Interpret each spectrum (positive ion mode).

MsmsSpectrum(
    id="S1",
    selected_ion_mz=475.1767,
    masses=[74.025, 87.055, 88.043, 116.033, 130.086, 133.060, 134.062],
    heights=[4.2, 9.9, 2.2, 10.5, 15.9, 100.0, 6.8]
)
Low-mass fragments fit 116.033 C4H6NO3+, 87.055 C3H7N2O+. No confident formula. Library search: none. Elutes at 0.3 min.

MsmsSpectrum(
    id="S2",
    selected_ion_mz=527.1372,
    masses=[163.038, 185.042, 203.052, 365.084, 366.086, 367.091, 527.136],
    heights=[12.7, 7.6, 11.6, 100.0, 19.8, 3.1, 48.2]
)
Losses from the precursor: C6H10O5 to 365.084. Assigned ions: 203.052 C6H12NaO6+, 163.038 C9H7O3+. [M+Na]+ of C21H28O14; a weak lead is 6-Caffeoylsucrose, O=C(C=Cc1ccc(O)c(O)c1)OCC1OC(OC2(CO)OC(CO)C(O)C2O)C(O)C(O)C1O or something close to it. Class: Cinnamic acids and derivatives. Elutes at 2.2 min.
Ranked candidates for C21H28O14 [M+Na]+: 6-Caffeoylsucrose, O=C(C=Cc1ccc(O)c(O)c1)OCC1OC(OC2(CO)OC(CO)C(O)C2O)C(O)C(O)C1O, p=0.18; O=C(C=Cc1ccc(O)c(O)c1)OC1C(CO)OC(OC2(CO)OC(CO)C(O)C2O)C(O)C1O, p=0.11; other, p=0.71

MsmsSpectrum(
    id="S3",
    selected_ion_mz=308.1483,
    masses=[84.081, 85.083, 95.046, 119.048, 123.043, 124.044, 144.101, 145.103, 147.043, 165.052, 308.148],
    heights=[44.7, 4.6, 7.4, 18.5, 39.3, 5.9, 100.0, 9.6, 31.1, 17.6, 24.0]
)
Fragments: 144.101 C7H14NO2+, 84.081 C5H10N+. C16H22NO5+; most likely C16H21NO5 as [M+H]+. No structure assigned. Elutes at 2.3 min.

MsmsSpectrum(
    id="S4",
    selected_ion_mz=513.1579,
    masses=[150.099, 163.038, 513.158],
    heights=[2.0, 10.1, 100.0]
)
C21H30NaO13+; most likely C21H30O13 as [M+Na]+. No structure assigned. This ion alone may not settle the call. Elutes at 2.8 min.

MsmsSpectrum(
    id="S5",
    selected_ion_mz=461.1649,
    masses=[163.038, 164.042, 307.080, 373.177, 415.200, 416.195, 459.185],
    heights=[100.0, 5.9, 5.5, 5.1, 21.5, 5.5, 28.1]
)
C20H29O12+; most likely C20H28O12 as [M+H]+. No structure assigned. Class: Fatty Acyls. A better scan would help confirm this. Elutes at 3.0 min.
Ranked candidates for C20H28O12 [M+H]+: O=C(C=Cc1ccc(O)cc1)OCC1OC(OCC(O)C(O)C(O)CO)C(O)C(O)C1O (in silico), p=0.19; other, p=0.81

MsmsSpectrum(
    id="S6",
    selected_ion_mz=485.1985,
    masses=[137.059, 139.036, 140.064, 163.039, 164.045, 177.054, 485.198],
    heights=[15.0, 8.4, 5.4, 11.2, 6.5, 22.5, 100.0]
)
C21H34NaO11+; most likely C21H34O11 as [M+Na]+. No structure assigned. A better scan would help confirm this. Elutes at 3.1 min.

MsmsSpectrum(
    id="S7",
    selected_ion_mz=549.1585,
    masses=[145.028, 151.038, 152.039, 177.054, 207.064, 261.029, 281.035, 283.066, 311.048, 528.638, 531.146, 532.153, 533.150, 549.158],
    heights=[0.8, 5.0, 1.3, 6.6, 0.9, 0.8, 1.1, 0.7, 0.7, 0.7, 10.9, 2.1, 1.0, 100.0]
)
Losses from the precursor: H2O to 531.146. Ranked ion formulas (unconfirmed): C19H34O16P+, score 0.09. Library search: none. Elutes at 3.4 min.

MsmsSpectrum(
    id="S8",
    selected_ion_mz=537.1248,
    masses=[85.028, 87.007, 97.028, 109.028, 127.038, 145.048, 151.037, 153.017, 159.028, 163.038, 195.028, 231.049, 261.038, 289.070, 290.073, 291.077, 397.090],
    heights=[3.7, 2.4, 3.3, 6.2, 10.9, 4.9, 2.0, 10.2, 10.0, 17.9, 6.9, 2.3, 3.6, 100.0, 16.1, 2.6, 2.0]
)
Main product ions: 289.070 C15H13O6+, 163.038 C9H7O3+, 153.017 C7H5O4+, 127.038 C6H7O3+. [M+H]+ of C24H24O14; a weak lead is O=C(O)CC(=O)OCC1OC(Oc2cc(O)c3c(c2)OC(c2ccc(O)c(O)c2)CC3=O)C(O)C(O)C1O or something close to it. Elutes at 3.7 min.
Ranked candidates for C24H24O14 [M+H]+: O=C(O)CC(=O)OCC1OC(Oc2cc(O)c3c(c2)OC(c2ccc(O)c(O)c2)CC3=O)C(O)C(O)C1O, p=0.38; O=C(O)CC(=O)OCC1OC(Oc2cc(O)cc3c2C(=O)CC(c2ccc(O)c(O)c2)O3)C(O)C(O)C1O (in silico), p=0.06; other, p=0.56

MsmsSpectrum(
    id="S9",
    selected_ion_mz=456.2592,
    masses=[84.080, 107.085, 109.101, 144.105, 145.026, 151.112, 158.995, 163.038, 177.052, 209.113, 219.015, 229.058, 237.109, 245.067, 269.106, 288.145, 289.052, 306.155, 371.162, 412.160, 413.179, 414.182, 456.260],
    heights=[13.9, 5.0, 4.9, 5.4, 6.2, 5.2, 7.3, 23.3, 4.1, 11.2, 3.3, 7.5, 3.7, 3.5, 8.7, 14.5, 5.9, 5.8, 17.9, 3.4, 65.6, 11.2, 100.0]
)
Low-mass fragments fit 151.112 C10H15O+, 109.101 C8H13+, 107.085 C8H11+, 84.080 C5H10N+. No confident formula. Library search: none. Elutes at 3.7 min.

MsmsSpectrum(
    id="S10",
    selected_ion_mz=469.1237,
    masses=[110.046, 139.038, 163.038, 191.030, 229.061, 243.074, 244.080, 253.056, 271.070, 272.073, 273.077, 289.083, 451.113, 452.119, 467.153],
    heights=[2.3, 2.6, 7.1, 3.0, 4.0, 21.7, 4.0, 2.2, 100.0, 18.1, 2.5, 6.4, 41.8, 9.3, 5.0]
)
Losses from the precursor: H2O to 451.113. Ranked ion formulas (unconfirmed): C20H25N2O9S+, score 0.27; C23H21N2O9+, score 0.14. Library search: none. Elutes at 3.8 min.

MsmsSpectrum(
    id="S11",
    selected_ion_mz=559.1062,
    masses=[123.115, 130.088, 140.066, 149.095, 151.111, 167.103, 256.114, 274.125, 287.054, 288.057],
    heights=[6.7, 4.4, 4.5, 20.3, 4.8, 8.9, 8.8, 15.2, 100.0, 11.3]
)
[M+Na]+ of C24H24O14; a weak lead is O=C(O)CC(=O)OCC1OC(Oc2cc(O)c3c(c2)OC(c2ccc(O)c(O)c2)CC3=O)C(O)C(O)C1O or something close to it. This ion alone may not settle the call. Elutes at 3.8 min.

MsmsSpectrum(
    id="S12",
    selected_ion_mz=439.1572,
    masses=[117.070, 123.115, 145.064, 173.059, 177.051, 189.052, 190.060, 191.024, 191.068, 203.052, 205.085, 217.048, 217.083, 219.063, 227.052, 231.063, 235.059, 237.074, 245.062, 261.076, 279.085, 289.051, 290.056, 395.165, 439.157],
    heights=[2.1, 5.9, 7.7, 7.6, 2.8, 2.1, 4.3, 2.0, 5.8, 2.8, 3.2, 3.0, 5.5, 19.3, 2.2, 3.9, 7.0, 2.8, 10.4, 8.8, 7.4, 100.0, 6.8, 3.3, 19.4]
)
C19H28NaO10+; most likely C19H28O10 as [M+Na]+. No structure assigned. A better scan would help confirm this. Elutes at 3.8 min.

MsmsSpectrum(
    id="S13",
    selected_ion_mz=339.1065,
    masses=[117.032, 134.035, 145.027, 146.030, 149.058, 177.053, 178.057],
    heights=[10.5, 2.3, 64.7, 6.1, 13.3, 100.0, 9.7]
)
Losses from the precursor: C6H10O5 to 177.053. Peaks explained: 177.053 C10H9O3+, 149.058 C9H9O2+, 145.027 C9H5O2+, 117.032 C8H5O+. [M+H-H2O]+ of C16H20O9; a weak lead is HY-N2723, COc1cc(C=CC(=O)OCC2OC(O)C(O)C(O)C2O)ccc1O or something close to it. Class: Cinnamic acids and derivatives. Elutes at 3.8 min.
Ranked candidates for C16H20O9 [M+H-H2O]+: HY-N2723, COc1cc(C=CC(=O)OCC2OC(O)C(O)C(O)C2O)ccc1O, p=0.19; Feruloyl Hexoside, COc1cc(C=CC(=O)OC2OC(CO)C(O)C(O)C2O)ccc1O, p=0.14; other, p=0.67

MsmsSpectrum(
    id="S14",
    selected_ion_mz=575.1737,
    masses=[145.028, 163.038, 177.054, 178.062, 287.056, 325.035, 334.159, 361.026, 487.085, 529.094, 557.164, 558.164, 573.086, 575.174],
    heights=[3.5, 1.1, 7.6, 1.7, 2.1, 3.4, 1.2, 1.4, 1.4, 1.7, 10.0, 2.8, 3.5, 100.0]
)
Losses from the precursor: H2O to 557.164. Ion formula probably C28H31O13+. Elutes at 3.8 min.
Ranked candidates: COC(=O)C1(O)CC(O)C(OC(=O)C=Cc2ccc(OC)c(O)c2)C(OC(=O)C=Cc2cc(O)c(O)c(OC)c2)C1 as [M+H]+ (in silico), p=0.07; C=CC1C(OC2OC(CO)C(OC(=O)C=Cc3ccc(O)c(OC)c3)C(O)C2OC(C)=O)OC=C2C(=O)OCCC21O as [M+H-H2O]+, p=0.03; other, p=0.90

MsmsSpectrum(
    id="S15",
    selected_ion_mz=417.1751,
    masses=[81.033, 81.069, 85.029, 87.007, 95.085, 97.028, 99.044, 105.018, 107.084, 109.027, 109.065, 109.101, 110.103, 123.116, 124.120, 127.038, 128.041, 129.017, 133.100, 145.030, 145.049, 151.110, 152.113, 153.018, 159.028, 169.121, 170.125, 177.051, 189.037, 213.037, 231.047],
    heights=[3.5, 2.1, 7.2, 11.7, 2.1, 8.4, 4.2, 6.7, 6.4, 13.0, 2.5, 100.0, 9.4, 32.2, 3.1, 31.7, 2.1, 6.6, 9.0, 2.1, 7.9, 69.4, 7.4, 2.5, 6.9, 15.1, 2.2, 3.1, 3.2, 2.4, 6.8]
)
Fragments: 151.110 C10H15O+, 127.038 C6H7O3+, 123.116 C9H15+, 109.101 C8H13+. C19H29O10+; most likely C19H28O10 as [M+H]+. No structure assigned. Elutes at 3.9 min.

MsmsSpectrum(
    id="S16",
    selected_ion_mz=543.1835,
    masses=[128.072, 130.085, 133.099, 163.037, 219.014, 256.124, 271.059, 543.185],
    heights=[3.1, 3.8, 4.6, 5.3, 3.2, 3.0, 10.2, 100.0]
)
Ion formula probably C26H32NaO11+. A better scan would help confirm this. Elutes at 3.9 min.
Ranked candidates for C26H32O11 [M+Na]+: Dehydrodiconiferyl alcohol 4-O-beta-D-glucopyranoside, COc1cc(C2Oc3c(OC)cc(C=CCO)cc3C2CO)ccc1OC1OC(CO)C(O)C(O)C1O, p=0.19; Matairesinoside, COc1cc(CC2COC(=O)C2Cc2ccc(OC3OC(CO)C(O)C(O)C3O)c(OC)c2)ccc1O, p=0.08; Symplocosin, COc1cc(C2OCC3C(c4ccc(OC5OC(CO)C(O)C(O)C5O)c(OC)c4)OCC23)ccc1O, p=0.06; other, p=0.67

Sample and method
Source given for the study: food metagenome
Mass spectrometer: maXis
Method: dilution 1x
Dataset: GFOP - subsets - Qemistree
Tags: food, global foodomics
Repository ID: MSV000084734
